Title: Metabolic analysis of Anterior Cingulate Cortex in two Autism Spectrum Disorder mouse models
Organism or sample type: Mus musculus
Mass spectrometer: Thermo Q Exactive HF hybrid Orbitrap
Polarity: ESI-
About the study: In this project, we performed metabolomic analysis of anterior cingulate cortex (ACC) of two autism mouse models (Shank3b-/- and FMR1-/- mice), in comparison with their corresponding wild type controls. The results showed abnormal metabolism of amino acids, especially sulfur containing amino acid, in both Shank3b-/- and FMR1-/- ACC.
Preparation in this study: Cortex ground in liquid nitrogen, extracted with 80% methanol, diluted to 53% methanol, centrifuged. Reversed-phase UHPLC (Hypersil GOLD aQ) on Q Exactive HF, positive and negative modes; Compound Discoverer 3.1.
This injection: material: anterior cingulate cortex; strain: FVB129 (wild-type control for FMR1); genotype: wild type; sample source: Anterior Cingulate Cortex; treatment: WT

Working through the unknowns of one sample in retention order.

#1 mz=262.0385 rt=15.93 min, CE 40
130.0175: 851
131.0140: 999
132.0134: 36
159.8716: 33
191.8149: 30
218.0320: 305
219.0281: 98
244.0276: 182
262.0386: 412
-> Reads as metal adduct ion.

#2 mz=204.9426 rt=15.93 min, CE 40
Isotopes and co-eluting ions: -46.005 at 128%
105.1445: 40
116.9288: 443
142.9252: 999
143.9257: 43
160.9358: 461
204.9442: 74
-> Reads as inorganic or metal-containing ion.

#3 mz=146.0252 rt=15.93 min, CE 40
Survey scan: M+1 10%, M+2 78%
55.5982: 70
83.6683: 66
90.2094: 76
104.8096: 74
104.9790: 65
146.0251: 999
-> Best ion formula, uncertain: C8H4NO2-. This scan alone may not settle the call.

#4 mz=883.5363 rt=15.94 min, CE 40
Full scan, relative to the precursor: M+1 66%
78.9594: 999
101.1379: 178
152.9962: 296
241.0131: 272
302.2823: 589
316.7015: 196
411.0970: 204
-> Likely formula C47H81O13P ([M-H]-, ion C47H80O13P-). This scan alone may not settle the call.
Peak formulas, by exact mass: m/z 78.9594 O3P- | m/z 152.9962 C3H6O5P- | m/z 241.0131 C6H10O8P-

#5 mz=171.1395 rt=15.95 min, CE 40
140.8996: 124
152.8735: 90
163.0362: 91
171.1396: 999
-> Ion formula C10H19O2-; adduct and structure open. The spectrum may be mixed.

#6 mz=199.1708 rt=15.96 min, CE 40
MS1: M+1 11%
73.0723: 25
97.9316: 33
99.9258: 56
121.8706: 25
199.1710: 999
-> Best ion formula, uncertain: C12H23O2-. This scan alone may not settle the call.

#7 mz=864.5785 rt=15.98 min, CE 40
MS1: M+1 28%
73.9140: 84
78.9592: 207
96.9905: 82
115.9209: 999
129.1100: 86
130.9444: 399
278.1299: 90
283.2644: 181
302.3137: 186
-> Best ion formula, uncertain: C48H83NO10P-. This scan alone may not settle the call. Some main peaks are unassigned, so the spectrum may be mixed.

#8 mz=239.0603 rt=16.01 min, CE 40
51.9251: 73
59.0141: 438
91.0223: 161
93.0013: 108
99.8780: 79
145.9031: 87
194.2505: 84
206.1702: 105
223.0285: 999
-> Best ion formula, uncertain: C8H15O6S-.
Peak formulas, by exact mass: m/z 59.0141 C2H3O2- (C6H12O4S lost) | m/z 91.0223 C3H7OS- (C5H8O5 lost) | m/z 93.0013 C2H5O2S- (C6H10O4 lost) | m/z 223.0285 C7H11O6S- (CH4 lost)

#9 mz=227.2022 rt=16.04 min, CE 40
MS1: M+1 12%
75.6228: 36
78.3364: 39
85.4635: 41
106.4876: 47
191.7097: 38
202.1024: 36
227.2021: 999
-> Best ion formula, uncertain: C14H27O2-. This scan alone may not settle the call.

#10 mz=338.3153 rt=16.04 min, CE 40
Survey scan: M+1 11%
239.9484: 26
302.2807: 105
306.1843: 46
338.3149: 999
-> Best ion formula, uncertain: C22H41O2-. The selected precursor is its M+1 isotope peak.

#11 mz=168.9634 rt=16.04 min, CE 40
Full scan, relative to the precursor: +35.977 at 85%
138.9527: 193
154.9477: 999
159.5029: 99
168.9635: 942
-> Reads as inorganic or metal-containing ion. This scan alone may not settle the call.

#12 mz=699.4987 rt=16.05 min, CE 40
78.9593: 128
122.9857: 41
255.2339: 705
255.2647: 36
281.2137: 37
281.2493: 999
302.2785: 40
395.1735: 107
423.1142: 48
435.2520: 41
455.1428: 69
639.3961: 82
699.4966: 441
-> Likely formula C39H73O8P ([M-H]-, ion C39H72O8P-). The spectrum may be mixed.
Peak formulas, by exact mass: m/z 78.9593 O3P- | m/z 122.9857 C2H4O4P- | m/z 255.2339 C16H31O2- | m/z 281.2493 C18H33O2- | m/z 435.2520 C21H40O7P- | m/z 699.4966 C39H72O8P- precursor

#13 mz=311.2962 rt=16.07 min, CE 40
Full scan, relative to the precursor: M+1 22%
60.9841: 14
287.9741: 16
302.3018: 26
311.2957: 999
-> Ion formula C20H39O2-; adduct and structure open.

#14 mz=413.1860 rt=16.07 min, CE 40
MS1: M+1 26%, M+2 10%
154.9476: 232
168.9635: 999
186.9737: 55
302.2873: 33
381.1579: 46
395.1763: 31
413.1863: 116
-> Tentative formulas, best first: C17H33O9S- (score 0.42, explains 44%). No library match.

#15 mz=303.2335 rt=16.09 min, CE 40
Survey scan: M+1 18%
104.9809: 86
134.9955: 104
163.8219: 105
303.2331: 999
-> Best ion formula, uncertain: C20H31O2-. May be an in-source fragment.

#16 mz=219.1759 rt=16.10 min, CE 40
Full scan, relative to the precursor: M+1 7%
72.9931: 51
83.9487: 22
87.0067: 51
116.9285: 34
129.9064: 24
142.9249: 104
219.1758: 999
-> Ion formula C15H23O-; adduct and structure open. This scan alone may not settle the call.

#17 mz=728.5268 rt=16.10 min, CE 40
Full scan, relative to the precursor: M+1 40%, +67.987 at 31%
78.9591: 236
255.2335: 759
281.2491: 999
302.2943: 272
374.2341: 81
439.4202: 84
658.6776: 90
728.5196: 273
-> Likely formula C40H76NO8P ([M-H]-, ion C40H75NO8P-).
Possible structures for C40H76NO8P [M-H]- (probability): 0.11 PE-NMe(18:2(9Z,12Z)/16:0), CCCCCC=CCC=CCCCCCCCC(=O)OCC(COP(=O)(O)OCCNC)OC(=O)CCCCCCCCCCCCCCC | 0.09 PE-NMe(16:0/18:2(9Z,12Z)), CCCCCC=CCC=CCCCCCCCC(=O)OC(COC(=O)CCCCCCCCCCCCCCC)COP(=O)(O)OCCNC | 0.80 something else
Peak formulas, by exact mass: m/z 78.9591 O3P- | m/z 255.2335 C16H31O2- | m/z 281.2491 C18H33O2- | m/z 374.2341 C22H32NO4- | m/z 728.5196 C40H75NO8P- precursor

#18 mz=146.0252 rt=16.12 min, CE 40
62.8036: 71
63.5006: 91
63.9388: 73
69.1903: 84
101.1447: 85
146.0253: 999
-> Best ion formula, uncertain: C8H4NO2-. This scan alone may not settle the call.

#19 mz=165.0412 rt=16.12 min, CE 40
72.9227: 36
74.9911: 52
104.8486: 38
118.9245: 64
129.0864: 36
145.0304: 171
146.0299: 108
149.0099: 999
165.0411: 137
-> Tentative formulas, best first: C6H13OS2- (score 0.32, explains 44%). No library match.

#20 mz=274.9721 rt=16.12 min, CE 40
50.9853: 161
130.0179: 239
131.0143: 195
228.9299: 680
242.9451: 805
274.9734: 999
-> Reads as inorganic or metal-containing ion.

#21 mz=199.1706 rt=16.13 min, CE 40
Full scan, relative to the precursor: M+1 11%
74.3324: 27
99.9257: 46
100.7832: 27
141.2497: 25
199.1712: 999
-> Best ion formula, uncertain: C12H23O2-. This scan alone may not settle the call.

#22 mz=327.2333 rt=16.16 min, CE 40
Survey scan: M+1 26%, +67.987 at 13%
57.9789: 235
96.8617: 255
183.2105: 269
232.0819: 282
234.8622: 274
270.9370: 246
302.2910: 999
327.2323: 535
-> Best ion formula, uncertain: C22H31O2-. This scan alone may not settle the call. Some main peaks are unassigned, so the spectrum may be mixed.

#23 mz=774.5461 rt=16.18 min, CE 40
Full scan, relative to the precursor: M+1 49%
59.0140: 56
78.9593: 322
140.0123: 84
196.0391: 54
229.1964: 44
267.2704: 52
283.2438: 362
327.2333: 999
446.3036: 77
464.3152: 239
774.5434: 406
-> A weak lead: PE O-40:7, C45H78NO7P, [M-H]-.
Peak formulas, by exact mass: m/z 59.0140 C2H3O2- | m/z 78.9593 O3P- | m/z 140.0123 C2H7NO4P- | m/z 196.0391 C5H11NO5P- | m/z 229.1964 C17H25- | m/z 267.2704 C18H35O- | m/z 283.2438 C21H31- | m/z 327.2333 C22H31O2- | m/z 464.3152 C23H47NO6P- | m/z 774.5434 C45H77NO7P- precursor

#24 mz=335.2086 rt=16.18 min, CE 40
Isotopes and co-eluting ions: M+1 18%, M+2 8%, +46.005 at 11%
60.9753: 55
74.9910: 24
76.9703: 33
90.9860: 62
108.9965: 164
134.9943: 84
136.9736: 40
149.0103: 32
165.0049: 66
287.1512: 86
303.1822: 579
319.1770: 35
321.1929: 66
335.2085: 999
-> Mass differences fit CH4O to 303.1822. Tentative formulas, best first: C16H31O7- (score 0.90, explains 56%). If right, neutral C16H32O7, [M-H]-. If C16H31O7-: assigned ions: 321.1929 C15H29O7-, 319.1770 C15H27O7-, 303.1822 C15H27O6-, 287.1512 C14H23O6-, 165.0049 C4H5O7-, 149.0103 C4H5O6-, 136.9736 C2HO7-, 134.9943 C3H3O6-. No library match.

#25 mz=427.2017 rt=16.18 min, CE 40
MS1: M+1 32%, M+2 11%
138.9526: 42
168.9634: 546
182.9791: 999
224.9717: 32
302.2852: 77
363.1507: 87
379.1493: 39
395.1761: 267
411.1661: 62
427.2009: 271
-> Mass differences fit CH4O to 395.1761. Tentative formulas, best first: C18H35O9S- (score 0.26, explains 61%). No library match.

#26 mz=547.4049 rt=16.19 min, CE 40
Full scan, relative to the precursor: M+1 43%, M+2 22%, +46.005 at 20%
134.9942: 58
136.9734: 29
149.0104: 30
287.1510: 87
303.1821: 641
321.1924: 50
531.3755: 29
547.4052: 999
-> Tentative formulas, best first: C30H59O6S- (score 0.51, explains 55%). If right, neutral C30H60O6S, [M-H]-. If C30H59O6S-: main product ions: 531.3755 C29H55O6S-, 303.1821 C15H27O6-, 287.1510 C14H23O6-, 149.0104 C4H5O6-, 134.9942 C3H3O6-. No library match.

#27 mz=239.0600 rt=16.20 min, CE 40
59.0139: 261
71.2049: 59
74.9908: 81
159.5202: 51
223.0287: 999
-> Best ion formula, uncertain: C8H15O6S-.
Peak formulas, by exact mass: m/z 59.0139 C2H3O2- (C6H12O4S lost) | m/z 74.9908 C2H3OS- (C6H12O5 lost) | m/z 223.0287 C7H11O6S- (CH4 lost)

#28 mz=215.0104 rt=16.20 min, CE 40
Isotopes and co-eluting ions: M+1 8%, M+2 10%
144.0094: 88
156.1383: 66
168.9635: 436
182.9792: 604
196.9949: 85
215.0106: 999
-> Reads as inorganic or metal-containing ion.

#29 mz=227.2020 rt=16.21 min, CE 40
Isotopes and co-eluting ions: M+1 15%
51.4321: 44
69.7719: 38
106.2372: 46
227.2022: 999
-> Best ion formula, uncertain: C14H27O2-. This scan alone may not settle the call.
